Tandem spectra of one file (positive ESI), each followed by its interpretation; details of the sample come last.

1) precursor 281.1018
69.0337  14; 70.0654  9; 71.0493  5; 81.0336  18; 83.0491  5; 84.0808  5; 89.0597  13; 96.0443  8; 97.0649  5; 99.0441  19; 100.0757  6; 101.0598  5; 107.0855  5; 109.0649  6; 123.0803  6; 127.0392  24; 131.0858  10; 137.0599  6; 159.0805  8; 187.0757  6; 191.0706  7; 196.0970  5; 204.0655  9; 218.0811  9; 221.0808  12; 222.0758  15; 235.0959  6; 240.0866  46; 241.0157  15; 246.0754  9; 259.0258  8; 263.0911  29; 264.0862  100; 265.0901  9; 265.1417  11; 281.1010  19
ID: Ion formula C14H17O6+; adduct and structure open. A better scan would help confirm this. Retention 2.2 min.

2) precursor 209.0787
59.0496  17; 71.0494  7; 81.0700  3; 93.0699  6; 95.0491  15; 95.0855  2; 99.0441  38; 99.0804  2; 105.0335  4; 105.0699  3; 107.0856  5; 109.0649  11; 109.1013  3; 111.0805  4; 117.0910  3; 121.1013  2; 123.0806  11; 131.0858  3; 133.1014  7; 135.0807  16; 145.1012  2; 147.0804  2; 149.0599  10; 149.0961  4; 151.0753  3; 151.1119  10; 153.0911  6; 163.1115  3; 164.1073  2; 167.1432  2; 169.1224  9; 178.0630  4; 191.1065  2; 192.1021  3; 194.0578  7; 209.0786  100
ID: Fragments with one fitting formula: 123.0806 C8H11O+, 117.0910 C6H13O2+, 111.0805 C7H11O+, 109.1013 C8H13+, 109.0649 C7H9O+, 107.0856 C8H11+, 99.0804 C6H11O+, 99.0441 C5H7O2+, 95.0855 C7H11+, 95.0491 C6H7O+, 93.0699 C7H9+, 81.0700 C6H9+, 71.0494 C4H7O+, 59.0496 C3H7O+. Retention 2.2 min.

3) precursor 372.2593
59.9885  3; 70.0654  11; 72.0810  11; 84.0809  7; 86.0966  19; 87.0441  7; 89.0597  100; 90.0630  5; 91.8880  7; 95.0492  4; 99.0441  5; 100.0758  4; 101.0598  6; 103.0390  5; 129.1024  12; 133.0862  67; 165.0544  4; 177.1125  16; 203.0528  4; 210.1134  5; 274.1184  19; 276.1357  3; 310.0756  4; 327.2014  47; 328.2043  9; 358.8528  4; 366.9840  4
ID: Likely formula C16H34O8 ([M+NH4]+, ion C16H38NO8+). Class: Organooxygen compounds. Retention 2.2 min.
Ranked candidates for C16H34O8 [M+NH4]+: 0.30 CCOCCOCCOCCOCCOCCOCCOCCO | 0.05 CCC(O)COCCOCCOCCOCCOCCOCCO | 0.65 other
Peak assignments: 327.2014 C14H31O8+ loss of C2H7N | 177.1125 C8H17O4+ loss of C8H21NO4 | 133.0862 C6H13O3+ | 103.0390 C4H7O3+ | 101.0598 C5H9O2+ | 99.0441 C5H7O2+ | 89.0597 C4H9O2+ | 87.0441 C4H7O2+

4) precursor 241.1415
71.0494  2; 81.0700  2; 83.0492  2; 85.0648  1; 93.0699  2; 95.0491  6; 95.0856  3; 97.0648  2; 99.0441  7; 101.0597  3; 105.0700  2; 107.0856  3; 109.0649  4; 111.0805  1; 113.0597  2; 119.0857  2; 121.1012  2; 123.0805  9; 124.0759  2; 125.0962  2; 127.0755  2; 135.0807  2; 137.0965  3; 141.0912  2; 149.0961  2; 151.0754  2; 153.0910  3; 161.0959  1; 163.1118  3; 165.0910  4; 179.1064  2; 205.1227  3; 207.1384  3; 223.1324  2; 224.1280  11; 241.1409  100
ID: Fragments with one fitting formula: 163.1118 C11H15O+, 149.0961 C10H13O+, 123.0805 C8H11O+, 121.1012 C9H13+, 113.0597 C6H9O2+, 111.0805 C7H11O+, 109.0649 C7H9O+, 107.0856 C8H11+, 105.0700 C8H9+, 101.0597 C5H9O2+, 99.0441 C5H7O2+, 97.0648 C6H9O+, 95.0491 C6H7O+, 93.0699 C7H9+, 85.0648 C5H9O+, 83.0492 C5H7O+, 71.0494 C4H7O+. Retention 2.3 min.

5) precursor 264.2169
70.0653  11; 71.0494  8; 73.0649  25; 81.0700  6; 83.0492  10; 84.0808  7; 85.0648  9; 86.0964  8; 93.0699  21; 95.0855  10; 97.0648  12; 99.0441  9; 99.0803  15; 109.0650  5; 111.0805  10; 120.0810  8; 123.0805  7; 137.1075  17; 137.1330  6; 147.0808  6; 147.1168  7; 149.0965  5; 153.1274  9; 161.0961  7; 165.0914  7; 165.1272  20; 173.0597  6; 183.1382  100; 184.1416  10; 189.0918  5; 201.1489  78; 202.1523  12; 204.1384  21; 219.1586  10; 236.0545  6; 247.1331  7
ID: Likely formula C13H26O4 ([M+NH4]+, ion C13H30NO4+). Retention 2.3 min.
Peak assignments: 219.1586 C11H23O4+ loss of C2H7N | 201.1489 C11H21O3+ loss of C2H9NO | 183.1382 C11H19O2+ loss of C2H11NO2 | 165.1272 C11H17O+ loss of C2H13NO3 | 153.1274 C10H17O+ loss of C3H13NO3 | 147.1168 C11H15+ loss of C2H15NO4 | 137.1330 C10H17+ loss of C3H13NO4 | 123.0805 C8H11O+ loss of C5H19NO3 | 111.0805 C7H11O+ loss of C6H19NO3 | 109.0650 C7H9O+ loss of C6H21NO3 | 99.0803 C6H11O+ loss of C7H19NO3 | 99.0441 C5H7O2+ loss of C8H23NO2 | 97.0648 C6H9O+ loss of C7H21NO3 | 95.0855 C7H11+ loss of C6H19NO4 | 93.0699 C7H9+ loss of C6H21NO4 | 85.0648 C5H9O+ loss of C8H21NO3 | 83.0492 C5H7O+ loss of C8H23NO3 | 81.0700 C6H9+ loss of C7H21NO4 | 73.0649 C4H9O+ loss of C9H21NO3 | 71.0494 C4H7O+ loss of C9H23NO3

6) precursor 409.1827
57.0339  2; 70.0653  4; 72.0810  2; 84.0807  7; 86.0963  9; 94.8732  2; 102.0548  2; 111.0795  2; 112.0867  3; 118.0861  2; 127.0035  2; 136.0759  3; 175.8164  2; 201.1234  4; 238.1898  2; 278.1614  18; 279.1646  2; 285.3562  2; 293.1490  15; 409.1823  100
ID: Ranked ion formulas (unconfirmed): C17H25N6O6+ (81% of fragment height). Fragments with one fitting formula: 136.0759 C8H10NO+, 118.0861 C5H12NO2+, 112.0867 C5H10N3+, 102.0548 C4H8NO2+, 86.0963 C5H12N+, 84.0807 C5H10N+, 72.0810 C4H10N+, 70.0653 C4H8N+, 57.0339 C3H5O+. Commonly read as 86.0963 (leucine or isoleucine immonium), 84.0807 (lysine or pipecolate immonium), 70.0653 (proline immonium), though other structures fit. Retention 2.3 min.

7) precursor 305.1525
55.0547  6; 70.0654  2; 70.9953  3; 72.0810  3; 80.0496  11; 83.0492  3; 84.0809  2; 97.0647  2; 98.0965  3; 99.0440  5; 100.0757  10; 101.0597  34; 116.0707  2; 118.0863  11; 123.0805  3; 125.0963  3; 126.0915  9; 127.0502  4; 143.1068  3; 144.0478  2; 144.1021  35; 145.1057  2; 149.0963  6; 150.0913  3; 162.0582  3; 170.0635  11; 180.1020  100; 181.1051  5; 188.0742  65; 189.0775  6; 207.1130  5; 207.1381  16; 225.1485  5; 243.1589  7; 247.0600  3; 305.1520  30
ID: Likely formula C13H24N2O4S ([M+H]+, ion C13H25N2O4S+). A better scan would help confirm this. Retention 2.3 min.
Peak assignments: 305.1520 precursor | 243.1589 C13H23O4+ loss of H2N2S | 225.1485 C13H21O3+ loss of H4N2OS | 207.1381 C13H19O2+ loss of H6N2O2S | 207.1130 C11H15N2O2+ loss of C2H10O2S | 188.0742 C8H14NO2S+ loss of C5H11NO2 | 180.1020 C10H14NO2+ loss of C3H11NO2S | 170.0635 C8H12NOS+ loss of C5H13NO3 | 149.0963 C10H13O+ loss of C3H12N2O3S | 144.1021 C7H14NO2+ loss of C6H11NO2S | 126.0915 C7H12NO+ loss of C6H13NO3S | 118.0863 C5H12NO2+ loss of C8H13NO2S | 101.0597 C5H9O2+ | 100.0757 C5H10NO+ | 99.0440 C5H7O2+ | 80.0496 C5H6N+ | 55.0547 C4H7+

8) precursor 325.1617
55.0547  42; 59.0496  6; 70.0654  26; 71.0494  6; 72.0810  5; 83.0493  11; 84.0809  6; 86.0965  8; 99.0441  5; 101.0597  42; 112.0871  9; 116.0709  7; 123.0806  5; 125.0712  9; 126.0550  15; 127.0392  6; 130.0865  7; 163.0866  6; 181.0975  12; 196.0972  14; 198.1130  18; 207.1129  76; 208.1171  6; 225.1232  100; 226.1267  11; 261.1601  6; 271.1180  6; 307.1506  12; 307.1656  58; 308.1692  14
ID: Losses from the precursor: H2O to 307.1506. Fragments with one fitting formula: 130.0865 C6H12NO2+, 127.0392 C6H7O3+, 126.0550 C6H8NO2+, 125.0712 C6H9N2O+, 123.0806 C8H11O+, 116.0709 C5H10NO2+, 112.0871 C5H10N3+, 101.0597 C5H9O2+, 99.0441 C5H7O2+, 86.0965 C5H12N+, 84.0809 C5H10N+, 83.0493 C5H7O+, 71.0494 C4H7O+, 70.0654 C4H8N+, 59.0496 C3H7O+, 55.0547 C4H7+. Commonly read as 70.0654 (proline immonium), though other structures fit. Retention 2.3 min.

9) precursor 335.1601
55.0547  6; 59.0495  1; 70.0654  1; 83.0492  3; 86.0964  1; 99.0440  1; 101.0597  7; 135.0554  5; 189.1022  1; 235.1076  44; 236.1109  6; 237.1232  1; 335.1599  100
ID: Likely formula C17H22N2O5 ([M+H]+, ion C17H23N2O5+). A better scan would help confirm this. Retention 2.3 min.
Peak assignments: 335.1599 precursor | 235.1076 C12H15N2O3+ loss of C5H8O2 | 135.0554 C7H7N2O+ | 101.0597 C5H9O2+ | 83.0492 C5H7O+ | 55.0547 C4H7+

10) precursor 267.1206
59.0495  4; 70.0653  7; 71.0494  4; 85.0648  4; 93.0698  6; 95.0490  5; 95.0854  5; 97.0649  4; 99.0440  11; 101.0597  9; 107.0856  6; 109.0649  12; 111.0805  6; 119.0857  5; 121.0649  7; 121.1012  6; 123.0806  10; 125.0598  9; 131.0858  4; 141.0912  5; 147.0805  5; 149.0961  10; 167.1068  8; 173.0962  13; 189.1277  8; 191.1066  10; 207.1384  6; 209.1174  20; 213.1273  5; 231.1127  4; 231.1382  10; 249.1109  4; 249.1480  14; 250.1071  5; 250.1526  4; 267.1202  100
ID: Losses from the precursor: H2O to 249.1109. Fragments with one fitting formula: 141.0912 C8H13O2+, 131.0858 C10H11+, 125.0598 C7H9O2+, 123.0806 C8H11O+, 121.1012 C9H13+, 111.0805 C7H11O+, 109.0649 C7H9O+, 107.0856 C8H11+, 101.0597 C5H9O2+, 99.0440 C5H7O2+, 97.0649 C6H9O+, 95.0854 C7H11+, 95.0490 C6H7O+, 93.0698 C7H9+, 85.0648 C5H9O+, 71.0494 C4H7O+, 70.0653 C4H8N+, 59.0495 C3H7O+. Commonly read as 70.0653 (proline immonium), though other structures fit. Retention 2.4 min.

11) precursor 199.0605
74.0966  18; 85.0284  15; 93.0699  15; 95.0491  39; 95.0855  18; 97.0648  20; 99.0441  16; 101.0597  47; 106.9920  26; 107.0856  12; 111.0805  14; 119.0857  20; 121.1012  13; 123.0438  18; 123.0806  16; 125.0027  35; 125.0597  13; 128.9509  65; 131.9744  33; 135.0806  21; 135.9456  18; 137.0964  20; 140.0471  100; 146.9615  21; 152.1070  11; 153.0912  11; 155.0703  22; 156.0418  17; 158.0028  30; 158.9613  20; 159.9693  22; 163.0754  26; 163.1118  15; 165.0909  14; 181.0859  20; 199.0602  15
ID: Likely formula C9H10O5 ([M+H]+, ion C9H11O5+). Retention 2.4 min.

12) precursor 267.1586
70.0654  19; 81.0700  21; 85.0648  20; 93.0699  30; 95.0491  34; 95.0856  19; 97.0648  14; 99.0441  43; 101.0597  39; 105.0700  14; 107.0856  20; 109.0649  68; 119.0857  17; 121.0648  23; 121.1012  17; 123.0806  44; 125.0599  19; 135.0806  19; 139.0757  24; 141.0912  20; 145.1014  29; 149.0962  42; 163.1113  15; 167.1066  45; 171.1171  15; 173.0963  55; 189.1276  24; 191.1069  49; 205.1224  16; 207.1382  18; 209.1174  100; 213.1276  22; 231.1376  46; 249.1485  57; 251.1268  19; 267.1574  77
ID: Losses from the precursor: H2O to 249.1485, 2 H2O to 231.1376, 3 H2O to 213.1276, C2H4O2 to 207.1382. Fragments with one fitting formula: 149.0962 C10H13O+, 145.1014 C11H13+, 141.0912 C8H13O2+, 139.0757 C8H11O2+, 135.0806 C9H11O+, 125.0599 C7H9O2+, 123.0806 C8H11O+, 121.1012 C9H13+, 121.0648 C8H9O+, 119.0857 C9H11+, 109.0649 C7H9O+, 107.0856 C8H11+, 105.0700 C8H9+, 101.0597 C5H9O2+, 99.0441 C5H7O2+, 97.0648 C6H9O+, 95.0856 C7H11+, 95.0491 C6H7O+, 93.0699 C7H9+, 85.0648 C5H9O+, 81.0700 C6H9+, 70.0654 C4H8N+. Commonly read as 70.0654 (proline immonium), though other structures fit. Retention 2.4 min.

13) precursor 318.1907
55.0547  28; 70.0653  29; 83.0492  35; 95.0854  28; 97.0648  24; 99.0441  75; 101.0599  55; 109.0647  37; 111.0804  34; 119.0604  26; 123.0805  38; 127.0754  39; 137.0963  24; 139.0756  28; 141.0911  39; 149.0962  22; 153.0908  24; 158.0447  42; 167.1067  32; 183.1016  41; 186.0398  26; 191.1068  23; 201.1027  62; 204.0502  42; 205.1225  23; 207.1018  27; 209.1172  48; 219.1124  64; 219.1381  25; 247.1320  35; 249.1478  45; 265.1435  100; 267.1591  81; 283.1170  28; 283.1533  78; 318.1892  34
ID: Best ion formula, uncertain: C15H28NO6+. Retention 2.4 min.
Peak assignments: 318.1892 precursor | 283.1533 C15H23O5+ loss of H2O + NH3 | 265.1435 C15H21O4+ loss of 2 H2O + NH3 | 219.1381 C14H19O2+ loss of CH9NO4 | 209.1172 C12H17O3+ loss of C3H11NO3 | 207.1018 C12H15O3+ loss of C3H13NO3 | 205.1225 C13H17O2+ loss of C2H11NO4 | 204.0502 C7H10NO6+ loss of C8H18 | 191.1068 C12H15O2+ loss of C3H13NO4 | 183.1016 C10H15O3+ loss of C5H13NO3 | 167.1067 C10H15O2+ loss of C5H13NO4 | 158.0447 C6H8NO4+ loss of C9H20O2 | 153.0908 C9H13O2+ loss of C6H15NO4 | 149.0962 C10H13O+ loss of C5H15NO5 | 141.0911 C8H13O2+ loss of C7H15NO4 | 139.0756 C8H11O2+ loss of C7H17NO4 | 137.0963 C9H13O+ loss of C6H15NO5 | 127.0754 C7H11O2+ loss of C8H17NO4 | 123.0805 C8H11O+ loss of C7H17NO5 | 111.0804 C7H11O+ | 109.0647 C7H9O+ | 101.0599 C5H9O2+ | 99.0441 C5H7O2+ | 97.0648 C6H9O+ | 95.0854 C7H11+ | 83.0492 C5H7O+ | 70.0653 C4H8N+ | 55.0547 C4H7+

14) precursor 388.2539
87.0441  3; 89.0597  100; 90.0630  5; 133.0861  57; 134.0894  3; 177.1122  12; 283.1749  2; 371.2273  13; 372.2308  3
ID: Likely Octaethylene glycol, OCCOCCOCCOCCOCCOCCOCCOCCO (C16H34O9, [M+NH4]+). Class: Organooxygen compounds. Retention 2.4 min.
Ranked candidates for C16H34O9 [M+NH4]+: 0.90 Octaethylene glycol, OCCOCCOCCOCCOCCOCCOCCOCCO | 0.10 other
Peak assignments: 371.2273 C16H35O9+ loss of NH3 | 177.1122 C8H17O4+ from *CCOCCOCCOCCO | 133.0861 C6H13O3+ from *CCOCCOCCO | 89.0597 C4H9O2+ from *CCOCCO

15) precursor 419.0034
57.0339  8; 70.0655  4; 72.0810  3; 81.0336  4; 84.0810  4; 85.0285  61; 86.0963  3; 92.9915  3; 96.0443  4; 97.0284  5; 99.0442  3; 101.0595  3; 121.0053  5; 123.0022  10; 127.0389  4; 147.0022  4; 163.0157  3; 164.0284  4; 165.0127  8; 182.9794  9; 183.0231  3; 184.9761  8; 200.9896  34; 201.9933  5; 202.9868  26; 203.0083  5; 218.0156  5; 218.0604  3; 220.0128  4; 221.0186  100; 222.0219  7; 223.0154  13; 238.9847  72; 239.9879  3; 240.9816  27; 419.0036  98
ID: [M+Na]+ of C12H19Cl3O8; probably Sucralose, OCC1OC(OC2(CCl)OC(CCl)C(O)C2O)C(O)C(O)C1Cl or a near isomer. Class: Organooxygen compounds. Retention 2.4 min.
Ranked candidates for C12H19Cl3O8 [M+Na]+: 0.86 Sucralose, OCC1OC(OC2(CCl)OC(CCl)C(O)C2O)C(O)C(O)C1Cl | 0.14 other
Peak assignments: 419.0036 precursor | 240.9816 C11H7Cl2O2+ loss of CH12ClNaO6 | 238.9847 C6H10Cl2NaO4+ loss of C6H9ClO4 | 223.0154 C11H8ClO3+ loss of CH11Cl2NaO5 | 221.0186 C6H11ClNaO5+ loss of C6H8Cl2O3 | 203.0083 C6H9ClNaO4+ | 97.0284 C5H5O2+ | 85.0285 C4H5O2+ | 57.0339 C3H5O+
